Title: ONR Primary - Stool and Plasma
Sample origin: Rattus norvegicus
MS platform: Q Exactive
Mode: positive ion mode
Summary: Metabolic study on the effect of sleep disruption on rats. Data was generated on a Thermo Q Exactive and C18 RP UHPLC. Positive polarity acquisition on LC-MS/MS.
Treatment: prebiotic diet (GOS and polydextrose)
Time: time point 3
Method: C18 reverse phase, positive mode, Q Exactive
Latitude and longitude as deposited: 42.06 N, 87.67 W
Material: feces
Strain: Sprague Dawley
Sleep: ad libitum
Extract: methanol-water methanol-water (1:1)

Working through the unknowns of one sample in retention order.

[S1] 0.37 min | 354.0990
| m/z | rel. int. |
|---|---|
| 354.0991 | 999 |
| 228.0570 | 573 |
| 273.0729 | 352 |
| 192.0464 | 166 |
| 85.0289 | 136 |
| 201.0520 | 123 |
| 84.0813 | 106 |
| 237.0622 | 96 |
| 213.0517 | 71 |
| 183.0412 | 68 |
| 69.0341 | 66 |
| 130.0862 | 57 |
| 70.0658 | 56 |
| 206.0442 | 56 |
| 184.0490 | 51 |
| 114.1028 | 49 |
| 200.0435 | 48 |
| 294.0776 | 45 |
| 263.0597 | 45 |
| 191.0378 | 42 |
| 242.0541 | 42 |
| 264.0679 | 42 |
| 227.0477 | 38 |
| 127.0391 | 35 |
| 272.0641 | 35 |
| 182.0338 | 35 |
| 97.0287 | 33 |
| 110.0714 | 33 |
Losses from the precursor: C6H10O5 to 192.0464. Low-mass fragments fit 130.0862 C6H12NO2+, 127.0391 C6H7O3+, 114.1028 C5H12N3+, 110.0714 C5H8N3+, 97.0287 C5H5O2+, 85.0289 C4H5O2+, 84.0813 C5H10N+. Commonly read as 84.0813 (lysine or pipecolate immonium), though other structures fit.

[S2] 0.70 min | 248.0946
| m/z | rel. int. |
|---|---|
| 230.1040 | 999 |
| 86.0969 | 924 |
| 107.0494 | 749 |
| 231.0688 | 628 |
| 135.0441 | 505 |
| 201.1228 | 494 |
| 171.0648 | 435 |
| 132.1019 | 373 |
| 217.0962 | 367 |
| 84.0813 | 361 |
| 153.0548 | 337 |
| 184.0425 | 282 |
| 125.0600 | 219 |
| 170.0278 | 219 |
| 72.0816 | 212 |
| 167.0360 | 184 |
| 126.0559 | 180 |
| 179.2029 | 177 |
Losses from the precursor: NH3 to 231.0688. Low-mass fragments fit 132.1019 C6H14NO2+, 125.0600 C7H9O2+, 86.0969 C5H12N+, 84.0813 C5H10N+. Commonly read as 86.0969 (leucine or isoleucine immonium), 84.0813 (lysine or pipecolate immonium), though other structures fit.

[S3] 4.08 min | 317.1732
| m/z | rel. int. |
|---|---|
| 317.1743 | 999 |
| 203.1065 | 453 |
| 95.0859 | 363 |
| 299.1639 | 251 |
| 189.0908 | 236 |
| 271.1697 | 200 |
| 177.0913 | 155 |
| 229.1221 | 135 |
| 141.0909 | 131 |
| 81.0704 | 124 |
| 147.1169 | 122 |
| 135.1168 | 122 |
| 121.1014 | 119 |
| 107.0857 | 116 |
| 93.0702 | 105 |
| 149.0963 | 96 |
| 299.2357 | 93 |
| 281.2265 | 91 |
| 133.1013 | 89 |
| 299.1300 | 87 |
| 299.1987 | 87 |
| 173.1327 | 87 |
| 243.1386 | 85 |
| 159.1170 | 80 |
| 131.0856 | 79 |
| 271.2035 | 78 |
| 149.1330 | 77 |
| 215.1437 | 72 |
Ion C19H25O4+, likely [M+H]+ of C19H24O4; structure open. Confidence 0.71.
Assigned peaks: 317.1743 C19H25O4+ precursor; 299.1639 C19H23O3+ (loss of H2O); 271.1697 C18H23O2+ (loss of CH2O2); 243.1386 C16H19O2+ (loss of C3H6O2); 229.1221 C15H17O2+ (loss of C4H8O2); 215.1437 C15H19O+; 203.1065 C13H15O2+; 189.0908 C12H13O2+; 177.0913 C11H13O2+; 173.1327 C13H17+; 159.1170 C12H15+; 149.1330 C11H17+; 149.0963 C10H13O+; 147.1169 C11H15+; 141.0909 C8H13O2+; 135.1168 C10H15+; 133.1013 C10H13+; 131.0856 C10H11+; 121.1014 C9H13+; 107.0857 C8H11+; 95.0859 C7H11+; 93.0702 C7H9+; 81.0704 C6H9+

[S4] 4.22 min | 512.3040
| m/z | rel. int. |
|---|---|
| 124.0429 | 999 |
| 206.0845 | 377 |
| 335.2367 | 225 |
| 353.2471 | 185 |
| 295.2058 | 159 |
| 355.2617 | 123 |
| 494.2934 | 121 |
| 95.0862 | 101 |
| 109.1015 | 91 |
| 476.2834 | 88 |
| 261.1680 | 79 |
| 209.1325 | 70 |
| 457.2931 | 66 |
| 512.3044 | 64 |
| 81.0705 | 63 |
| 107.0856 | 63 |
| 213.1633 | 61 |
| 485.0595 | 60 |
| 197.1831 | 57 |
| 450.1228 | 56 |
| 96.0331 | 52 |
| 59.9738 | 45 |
Tentative composition C27H46NO6S+. Confidence 0.61.
Assigned peaks: 512.3044 C27H46NO6S+ precursor; 494.2934 C27H44NO5S+ (loss of H2O); 476.2834 C27H42NO4S+ (loss of 2 H2O); 353.2471 C24H33O2+; 335.2367 C24H31O+; 261.1680 C17H25S+; 213.1633 C16H21+; 209.1325 C16H17+; 206.0845 C8H16NO3S+; 124.0429 C3H10NO2S+; 109.1015 C8H13+; 107.0856 C8H11+; 95.0862 C7H11+; 81.0705 C6H9+

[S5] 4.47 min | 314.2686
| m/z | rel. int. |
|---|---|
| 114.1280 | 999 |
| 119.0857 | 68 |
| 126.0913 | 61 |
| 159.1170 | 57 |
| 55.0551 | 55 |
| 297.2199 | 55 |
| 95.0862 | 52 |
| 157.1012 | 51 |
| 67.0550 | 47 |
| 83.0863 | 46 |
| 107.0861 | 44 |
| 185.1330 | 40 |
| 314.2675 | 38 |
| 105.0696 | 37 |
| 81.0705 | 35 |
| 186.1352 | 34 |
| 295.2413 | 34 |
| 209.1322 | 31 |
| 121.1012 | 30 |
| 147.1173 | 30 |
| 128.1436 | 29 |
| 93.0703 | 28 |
Tentative composition C18H36NO3+. Confidence 0.90.
Assigned peaks: 314.2675 C18H36NO3+ precursor; 159.1170 C12H15+; 157.1012 C12H13+; 126.0913 C7H12NO+; 119.0857 C9H11+; 114.1280 C7H16N+; 107.0861 C8H11+; 95.0862 C7H11+; 83.0863 C6H11+; 67.0550 C5H7+; 55.0551 C4H7+

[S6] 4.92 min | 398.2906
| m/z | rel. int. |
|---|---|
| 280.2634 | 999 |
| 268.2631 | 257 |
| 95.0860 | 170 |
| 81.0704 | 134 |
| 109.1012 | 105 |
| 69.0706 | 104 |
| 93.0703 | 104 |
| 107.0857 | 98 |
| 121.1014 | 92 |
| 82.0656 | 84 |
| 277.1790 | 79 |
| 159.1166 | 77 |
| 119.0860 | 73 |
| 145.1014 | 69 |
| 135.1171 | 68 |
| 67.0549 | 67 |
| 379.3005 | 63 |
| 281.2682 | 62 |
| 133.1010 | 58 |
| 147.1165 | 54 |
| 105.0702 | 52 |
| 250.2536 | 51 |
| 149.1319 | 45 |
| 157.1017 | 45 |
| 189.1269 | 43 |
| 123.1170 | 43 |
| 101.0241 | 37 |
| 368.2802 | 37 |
Formula candidates: C22H40NO5+ (80% of fragment height). Top candidate: [M+H]+ of C22H39NO5. Assuming C22H40NO5+: fragments: 280.2634 C18H34NO+, 268.2631 C17H34NO+, 250.2536 C17H32N+, 189.1269 C13H17O+, 159.1166 C12H15+, 157.1017 C12H13+, 149.1319 C11H17+, 147.1165 C11H15+, 145.1014 C11H13+, 135.1171 C10H15+, 133.1010 C10H13+, 123.1170 C9H15+, 121.1014 C9H13+, 119.0860 C9H11+, 109.1012 C8H13+, 107.0857 C8H11+, 105.0702 C8H9+, 95.0860 C7H11+, 93.0703 C7H9+, 82.0656 C5H8N+, 81.0704 C6H9+, 69.0706 C5H9+, 67.0549 C5H7+.

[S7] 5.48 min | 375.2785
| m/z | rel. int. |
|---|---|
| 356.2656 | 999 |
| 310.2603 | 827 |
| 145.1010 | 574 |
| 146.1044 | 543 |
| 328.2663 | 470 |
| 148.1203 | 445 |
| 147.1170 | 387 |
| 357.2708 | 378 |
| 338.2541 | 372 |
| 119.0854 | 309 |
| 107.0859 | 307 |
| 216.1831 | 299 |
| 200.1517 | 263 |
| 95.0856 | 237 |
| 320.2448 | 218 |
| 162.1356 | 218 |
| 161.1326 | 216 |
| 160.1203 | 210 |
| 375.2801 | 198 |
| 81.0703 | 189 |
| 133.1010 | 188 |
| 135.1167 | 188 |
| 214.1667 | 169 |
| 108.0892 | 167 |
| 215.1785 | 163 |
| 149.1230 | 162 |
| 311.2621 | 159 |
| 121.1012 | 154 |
Low-mass fragments fit 161.1326 C12H17+, 147.1170 C11H15+, 145.1010 C11H13+, 135.1167 C10H15+, 133.1010 C10H13+, 121.1012 C9H13+, 119.0854 C9H11+, 107.0859 C8H11+, 95.0856 C7H11+, 81.0703 C6H9+.

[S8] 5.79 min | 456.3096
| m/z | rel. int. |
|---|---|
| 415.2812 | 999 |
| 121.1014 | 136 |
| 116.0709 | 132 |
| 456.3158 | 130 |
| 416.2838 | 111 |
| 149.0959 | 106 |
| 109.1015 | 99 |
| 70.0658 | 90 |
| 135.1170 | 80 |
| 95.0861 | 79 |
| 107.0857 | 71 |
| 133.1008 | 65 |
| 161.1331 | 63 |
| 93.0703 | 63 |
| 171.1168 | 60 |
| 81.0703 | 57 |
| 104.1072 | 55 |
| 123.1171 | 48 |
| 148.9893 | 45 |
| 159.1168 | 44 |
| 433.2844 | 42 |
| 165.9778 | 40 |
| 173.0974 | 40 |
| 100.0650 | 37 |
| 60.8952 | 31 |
Low-mass fragments fit 171.1168 C13H15+, 161.1331 C12H17+, 149.0959 C10H13O+, 135.1170 C10H15+, 133.1008 C10H13+, 121.1014 C9H13+, 116.0709 C5H10NO2+, 109.1015 C8H13+, 107.0857 C8H11+, 104.1072 C5H14NO+, 95.0861 C7H11+, 93.0703 C7H9+, 81.0703 C6H9+.

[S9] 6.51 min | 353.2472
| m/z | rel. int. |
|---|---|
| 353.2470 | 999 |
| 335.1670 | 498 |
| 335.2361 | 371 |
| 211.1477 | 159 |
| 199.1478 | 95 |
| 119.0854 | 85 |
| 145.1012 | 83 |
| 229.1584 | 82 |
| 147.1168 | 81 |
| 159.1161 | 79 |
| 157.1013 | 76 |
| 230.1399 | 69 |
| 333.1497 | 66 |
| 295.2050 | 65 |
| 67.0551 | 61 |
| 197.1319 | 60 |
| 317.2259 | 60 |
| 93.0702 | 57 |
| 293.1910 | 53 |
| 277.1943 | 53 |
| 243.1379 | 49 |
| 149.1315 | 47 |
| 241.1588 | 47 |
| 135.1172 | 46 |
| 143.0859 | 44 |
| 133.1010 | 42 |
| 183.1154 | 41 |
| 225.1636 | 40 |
Ion formula C24H33O2+; adduct and structure open. Confidence 1.00.
Assigned peaks: 353.2470 C24H33O2+ precursor; 317.2259 C24H29+ (loss of 2 H2O); 295.2050 C21H27O+ (loss of C3H6O); 293.1910 C21H25O+ (loss of C3H8O); 243.1379 C16H19O2+; 241.1588 C17H21O+; 229.1584 C16H21O+; 225.1636 C17H21+; 211.1477 C16H19+; 199.1478 C15H19+; 197.1319 C15H17+; 159.1161 C12H15+; 157.1013 C12H13+; 147.1168 C11H15+; 145.1012 C11H13+; 143.0859 C11H11+; 135.1172 C10H15+; 133.1010 C10H13+; 119.0854 C9H11+; 93.0702 C7H9+; 67.0551 C5H7+

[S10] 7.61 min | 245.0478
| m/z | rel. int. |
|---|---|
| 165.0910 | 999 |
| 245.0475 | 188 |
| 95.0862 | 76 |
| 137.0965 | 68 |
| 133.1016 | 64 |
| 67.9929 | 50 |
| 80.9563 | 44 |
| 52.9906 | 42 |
Tentative composition C10H13O5S+. Confidence 0.71.
Assigned peaks: 245.0475 C10H13O5S+ precursor; 165.0910 C10H13O2+ (loss of SO3); 137.0965 C9H13O+; 95.0862 C7H11+
Chance of each structure for C10H12O5S [M+H]+: Cc1cc(OS(=O)(=O)O)c(C)c(C)c1C=O (in silico), p=0.14; not listed, p=0.86
